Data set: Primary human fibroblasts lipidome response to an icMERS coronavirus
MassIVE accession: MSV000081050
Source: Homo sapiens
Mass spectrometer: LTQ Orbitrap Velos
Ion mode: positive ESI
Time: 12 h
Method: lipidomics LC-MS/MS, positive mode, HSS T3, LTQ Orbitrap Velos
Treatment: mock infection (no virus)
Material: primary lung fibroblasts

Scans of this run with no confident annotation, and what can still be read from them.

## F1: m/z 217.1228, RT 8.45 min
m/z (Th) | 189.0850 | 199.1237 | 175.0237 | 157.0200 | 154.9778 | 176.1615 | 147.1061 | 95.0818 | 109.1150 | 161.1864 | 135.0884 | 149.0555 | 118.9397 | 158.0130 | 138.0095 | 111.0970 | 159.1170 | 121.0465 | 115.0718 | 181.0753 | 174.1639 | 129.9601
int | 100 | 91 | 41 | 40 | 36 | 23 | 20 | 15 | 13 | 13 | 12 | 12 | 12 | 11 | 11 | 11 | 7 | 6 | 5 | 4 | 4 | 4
The ion is C14H17O2+. Another ion of the same compound would help confirm this. Some main peaks are unassigned, so the spectrum may be mixed.

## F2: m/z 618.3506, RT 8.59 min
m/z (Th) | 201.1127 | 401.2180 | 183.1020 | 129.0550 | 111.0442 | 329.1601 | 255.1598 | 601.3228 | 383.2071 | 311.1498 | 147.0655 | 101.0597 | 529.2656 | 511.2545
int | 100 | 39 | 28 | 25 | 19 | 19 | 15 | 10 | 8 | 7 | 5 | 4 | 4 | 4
[M+NH4]+ of C30H48O12, probably (AA-BD)3 cyclic, O=C1CCCCC(=O)OCCCCOC(=O)CCCCC(=O)OCCCCOC(=O)CCCCC(=O)OCCCCO1. Likely class: Carboxylic acids and derivatives. (p = 0.82).
Assigned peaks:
601.3228 C30H49O12+
529.2656 C26H41O11+
401.2180 C20H33O8+
383.2071 C20H31O7+
329.1601 C16H25O7+
311.1498 C16H23O6+
255.1598 C14H23O4+
201.1127 C10H17O4+
183.1020 C10H15O3+
147.0655 C6H11O4+
129.0550 C6H9O3+
111.0442 C6H7O2+
101.0597 C5H9O2+
Chance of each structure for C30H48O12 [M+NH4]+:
(AA-BD)3 cyclic, O=C1CCCCC(=O)OCCCCOC(=O)CCCCC(=O)OCCCCOC(=O)CCCCC(=O)OCCCCO1, p=82%
other, p=18%

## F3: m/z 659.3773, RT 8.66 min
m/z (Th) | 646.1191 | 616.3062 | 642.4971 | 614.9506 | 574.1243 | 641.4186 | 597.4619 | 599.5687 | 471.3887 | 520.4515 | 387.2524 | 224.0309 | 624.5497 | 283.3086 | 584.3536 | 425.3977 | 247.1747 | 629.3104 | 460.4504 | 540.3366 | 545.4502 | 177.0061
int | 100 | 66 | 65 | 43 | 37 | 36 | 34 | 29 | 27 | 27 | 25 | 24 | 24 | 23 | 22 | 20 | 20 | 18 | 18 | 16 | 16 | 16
The ion is C32H55N2O12+. Another ion of the same compound would help confirm this. Some main peaks are unassigned, so the spectrum may be mixed.

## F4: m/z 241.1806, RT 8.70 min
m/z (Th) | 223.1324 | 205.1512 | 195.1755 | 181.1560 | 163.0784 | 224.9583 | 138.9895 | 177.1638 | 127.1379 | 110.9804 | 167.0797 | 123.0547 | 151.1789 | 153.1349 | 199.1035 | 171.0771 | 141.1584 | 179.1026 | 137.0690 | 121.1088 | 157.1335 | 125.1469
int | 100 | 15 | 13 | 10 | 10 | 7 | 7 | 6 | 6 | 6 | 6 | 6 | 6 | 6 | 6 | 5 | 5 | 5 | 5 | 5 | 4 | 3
The ion is C14H25O3+. This scan alone may not settle the call. Some main peaks are unassigned, so the spectrum may be mixed.

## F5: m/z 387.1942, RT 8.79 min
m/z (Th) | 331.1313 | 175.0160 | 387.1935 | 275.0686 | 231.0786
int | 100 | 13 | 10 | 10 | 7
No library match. Ranked ion formulas (unconfirmed): C19H32O6P+ (score 0.47, explains 100%). Precursor loses C4H8 to 331.1313.

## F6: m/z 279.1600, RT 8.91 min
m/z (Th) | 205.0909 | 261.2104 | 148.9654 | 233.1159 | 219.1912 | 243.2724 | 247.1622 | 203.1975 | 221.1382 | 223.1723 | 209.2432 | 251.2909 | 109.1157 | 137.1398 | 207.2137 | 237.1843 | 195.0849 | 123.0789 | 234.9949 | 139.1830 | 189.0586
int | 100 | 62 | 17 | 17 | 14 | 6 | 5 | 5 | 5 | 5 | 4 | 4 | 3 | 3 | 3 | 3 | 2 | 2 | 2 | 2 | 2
The ion is C16H23O4+. This scan alone may not settle the call. Some main peaks are unassigned, so the spectrum may be mixed.

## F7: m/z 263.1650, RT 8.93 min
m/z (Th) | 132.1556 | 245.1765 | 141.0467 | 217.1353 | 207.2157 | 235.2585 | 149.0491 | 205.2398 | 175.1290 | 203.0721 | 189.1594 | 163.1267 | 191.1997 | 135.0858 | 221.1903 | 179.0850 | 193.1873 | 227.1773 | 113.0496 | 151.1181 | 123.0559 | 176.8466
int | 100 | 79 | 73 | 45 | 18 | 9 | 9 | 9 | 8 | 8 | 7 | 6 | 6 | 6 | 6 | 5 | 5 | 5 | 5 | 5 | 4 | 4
The ion is C16H23O3+. This scan alone may not settle the call. Some main peaks are unassigned, so the spectrum may be mixed.

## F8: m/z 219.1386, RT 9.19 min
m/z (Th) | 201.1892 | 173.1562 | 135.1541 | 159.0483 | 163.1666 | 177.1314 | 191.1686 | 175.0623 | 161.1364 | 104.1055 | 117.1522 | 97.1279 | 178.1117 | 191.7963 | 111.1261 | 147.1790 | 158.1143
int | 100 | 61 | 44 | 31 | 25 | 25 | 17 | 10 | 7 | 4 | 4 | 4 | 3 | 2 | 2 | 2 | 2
Tentative composition C14H19O2+. This scan alone may not settle the call. Some main peaks are unassigned, so the spectrum may be mixed.

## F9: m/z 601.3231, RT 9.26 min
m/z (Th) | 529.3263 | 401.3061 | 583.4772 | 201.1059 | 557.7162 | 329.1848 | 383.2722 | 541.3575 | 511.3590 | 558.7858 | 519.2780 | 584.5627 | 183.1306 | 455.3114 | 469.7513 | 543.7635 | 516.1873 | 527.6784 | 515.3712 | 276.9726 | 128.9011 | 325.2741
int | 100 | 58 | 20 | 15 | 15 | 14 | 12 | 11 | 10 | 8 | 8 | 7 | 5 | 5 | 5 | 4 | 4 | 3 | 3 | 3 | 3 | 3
The ion is C30H49O12+. This scan alone may not settle the call.

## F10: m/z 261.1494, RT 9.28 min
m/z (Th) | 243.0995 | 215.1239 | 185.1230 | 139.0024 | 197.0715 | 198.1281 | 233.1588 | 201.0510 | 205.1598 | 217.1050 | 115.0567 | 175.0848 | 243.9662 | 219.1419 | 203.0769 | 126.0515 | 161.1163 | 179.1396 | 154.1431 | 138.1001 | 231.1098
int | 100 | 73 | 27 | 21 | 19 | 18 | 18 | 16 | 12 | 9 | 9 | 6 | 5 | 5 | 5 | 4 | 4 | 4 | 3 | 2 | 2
The ion is C16H21O3+. This scan alone may not settle the call. Some main peaks are unassigned, so the spectrum may be mixed.

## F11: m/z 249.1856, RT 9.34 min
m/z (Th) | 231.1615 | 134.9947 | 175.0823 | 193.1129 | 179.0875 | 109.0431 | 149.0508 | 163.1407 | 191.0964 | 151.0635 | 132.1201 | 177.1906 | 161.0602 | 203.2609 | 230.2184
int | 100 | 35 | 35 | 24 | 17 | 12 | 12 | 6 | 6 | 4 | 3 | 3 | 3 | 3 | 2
The ion is C16H25O2+. This scan alone may not settle the call. Some main peaks are unassigned, so the spectrum may be mixed.

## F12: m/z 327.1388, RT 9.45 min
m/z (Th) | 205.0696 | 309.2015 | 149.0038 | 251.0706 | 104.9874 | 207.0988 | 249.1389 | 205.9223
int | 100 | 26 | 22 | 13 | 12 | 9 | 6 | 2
Tentative composition C23H19O2+. This scan alone may not settle the call. Some main peaks are unassigned, so the spectrum may be mixed.

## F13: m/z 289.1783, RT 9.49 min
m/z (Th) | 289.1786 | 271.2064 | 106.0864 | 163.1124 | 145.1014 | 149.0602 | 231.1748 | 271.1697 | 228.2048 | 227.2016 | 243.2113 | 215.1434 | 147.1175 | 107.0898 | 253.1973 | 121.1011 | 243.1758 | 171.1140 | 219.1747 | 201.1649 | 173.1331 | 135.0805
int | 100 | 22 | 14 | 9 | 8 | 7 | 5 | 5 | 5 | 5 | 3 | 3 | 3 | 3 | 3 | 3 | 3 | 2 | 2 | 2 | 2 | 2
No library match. Formula: undetermined. Fragments with one fitting formula: 163.1124 C11H15O+, 147.1175 C11H15+, 145.1014 C11H13+, 121.1011 C9H13+.

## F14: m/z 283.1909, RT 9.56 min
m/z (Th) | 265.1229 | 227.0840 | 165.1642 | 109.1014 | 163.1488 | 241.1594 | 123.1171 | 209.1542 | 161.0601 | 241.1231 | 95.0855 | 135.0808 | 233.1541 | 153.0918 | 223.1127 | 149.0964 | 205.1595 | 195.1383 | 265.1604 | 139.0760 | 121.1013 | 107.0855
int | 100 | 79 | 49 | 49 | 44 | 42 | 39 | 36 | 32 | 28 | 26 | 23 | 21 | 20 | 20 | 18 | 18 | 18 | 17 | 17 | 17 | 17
Tentative composition C16H27O4+. The call may need more than this one scan. (p = 0.62).
Assigned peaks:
233.1541 C15H21O2+
209.1542 C13H21O2+
205.1595 C14H21O+
195.1383 C12H19O2+
165.1642 C12H21+
163.1488 C12H19+
153.0918 C9H13O2+
149.0964 C10H13O+
139.0760 C8H11O2+
135.0808 C9H11O+
123.1171 C9H15+
121.1013 C9H13+
109.1014 C8H13+
107.0855 C8H11+
95.0855 C7H11+

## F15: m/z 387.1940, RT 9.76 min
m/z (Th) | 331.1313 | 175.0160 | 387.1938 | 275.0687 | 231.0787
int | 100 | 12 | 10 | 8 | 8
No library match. Ranked ion formulas (unconfirmed): C19H32O6P+ (score 0.55, explains 100%); C24H28NaO3+ (score 0.09, explains 100%). Top candidate: [M+H]+ of C19H31O6P. Assuming C19H32O6P+: main product ions: 331.1313 C15H24O6P+, 275.0687 C11H16O6P+, 231.0787 C10H16O4P+, 175.0160 C6H8O4P+. Precursor loses C4H8 to 331.1313.

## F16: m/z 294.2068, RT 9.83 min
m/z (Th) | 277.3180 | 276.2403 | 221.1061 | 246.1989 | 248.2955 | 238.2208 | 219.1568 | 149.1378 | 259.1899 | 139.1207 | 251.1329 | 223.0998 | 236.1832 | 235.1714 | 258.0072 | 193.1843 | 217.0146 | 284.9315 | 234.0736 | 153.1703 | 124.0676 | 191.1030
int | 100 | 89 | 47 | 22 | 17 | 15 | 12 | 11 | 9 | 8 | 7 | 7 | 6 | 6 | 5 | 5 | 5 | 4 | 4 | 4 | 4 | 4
Tentative composition C17H28NO3+. Some main peaks are unassigned, so the spectrum may be mixed.

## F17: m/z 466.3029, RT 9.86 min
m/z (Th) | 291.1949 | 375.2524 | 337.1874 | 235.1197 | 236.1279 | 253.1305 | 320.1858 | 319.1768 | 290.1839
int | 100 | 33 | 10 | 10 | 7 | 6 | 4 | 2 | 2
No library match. Formula: undetermined.

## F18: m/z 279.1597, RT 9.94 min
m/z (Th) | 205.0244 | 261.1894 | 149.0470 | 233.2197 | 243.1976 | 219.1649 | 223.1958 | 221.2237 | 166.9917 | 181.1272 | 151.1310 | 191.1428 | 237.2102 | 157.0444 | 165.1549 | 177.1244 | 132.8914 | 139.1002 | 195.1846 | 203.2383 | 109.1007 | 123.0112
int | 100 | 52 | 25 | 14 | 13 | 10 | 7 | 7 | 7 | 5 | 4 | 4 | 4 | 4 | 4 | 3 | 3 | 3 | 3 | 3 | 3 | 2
The ion is C16H23O4+. This scan alone may not settle the call. Some main peaks are unassigned, so the spectrum may be mixed.

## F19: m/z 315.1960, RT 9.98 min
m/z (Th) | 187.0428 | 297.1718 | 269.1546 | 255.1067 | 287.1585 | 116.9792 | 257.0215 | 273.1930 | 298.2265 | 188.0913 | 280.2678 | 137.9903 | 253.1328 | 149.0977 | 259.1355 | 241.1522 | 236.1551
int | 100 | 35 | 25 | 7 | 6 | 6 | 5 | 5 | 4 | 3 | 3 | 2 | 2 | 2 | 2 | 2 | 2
Tentative composition C20H27O3+. Some main peaks are unassigned, so the spectrum may be mixed.

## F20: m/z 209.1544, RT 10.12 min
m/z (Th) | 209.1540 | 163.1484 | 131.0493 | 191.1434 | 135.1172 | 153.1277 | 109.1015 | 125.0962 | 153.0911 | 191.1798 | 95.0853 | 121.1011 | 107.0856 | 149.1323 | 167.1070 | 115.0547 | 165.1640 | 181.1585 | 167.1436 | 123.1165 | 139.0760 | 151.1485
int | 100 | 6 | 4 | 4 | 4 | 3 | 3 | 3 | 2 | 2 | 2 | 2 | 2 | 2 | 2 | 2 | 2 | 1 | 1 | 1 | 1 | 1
C13H21O2+; most likely C13H20O2 as [M+H]+. No structure assigned. (p = 0.75).
Assigned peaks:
209.1540 precursor
191.1434 C13H19O+
181.1585 C12H21O+
167.1436 C11H19O+
167.1070 C10H15O2+
165.1640 C12H21+
163.1484 C12H19+
153.1277 C10H17O+
153.0911 C9H13O2+
151.1485 C11H19+
149.1323 C11H17+
139.0760 C8H11O2+
135.1172 C10H15+
125.0962 C8H13O+
123.1165 C9H15+
121.1011 C9H13+
109.1015 C8H13+
107.0856 C8H11+
95.0853 C7H11+

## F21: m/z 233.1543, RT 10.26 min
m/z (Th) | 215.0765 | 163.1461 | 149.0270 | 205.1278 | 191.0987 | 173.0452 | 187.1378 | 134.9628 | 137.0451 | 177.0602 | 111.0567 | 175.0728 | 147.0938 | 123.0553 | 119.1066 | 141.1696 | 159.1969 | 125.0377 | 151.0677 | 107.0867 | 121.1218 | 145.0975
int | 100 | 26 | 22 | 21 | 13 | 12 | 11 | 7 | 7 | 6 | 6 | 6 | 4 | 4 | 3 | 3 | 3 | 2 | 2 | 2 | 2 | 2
The ion is C15H21O2+. This scan alone may not settle the call. Some main peaks are unassigned, so the spectrum may be mixed.

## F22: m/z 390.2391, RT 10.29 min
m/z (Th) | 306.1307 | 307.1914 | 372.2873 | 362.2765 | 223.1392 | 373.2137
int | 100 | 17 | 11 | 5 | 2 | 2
The ion is C21H32N3O4+. This scan alone may not settle the call. Some main peaks are unassigned, so the spectrum may be mixed.
